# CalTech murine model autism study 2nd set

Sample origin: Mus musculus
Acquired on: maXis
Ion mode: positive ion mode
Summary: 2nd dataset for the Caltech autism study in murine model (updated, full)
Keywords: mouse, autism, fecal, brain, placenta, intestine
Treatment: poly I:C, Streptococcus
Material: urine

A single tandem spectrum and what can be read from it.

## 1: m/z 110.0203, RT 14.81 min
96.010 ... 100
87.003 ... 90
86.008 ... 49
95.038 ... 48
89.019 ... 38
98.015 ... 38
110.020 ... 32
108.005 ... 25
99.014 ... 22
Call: Reads as magnesium adduct ion (MgC2H7O2Na+). A better scan would help confirm this. Estimated probability 0.80.
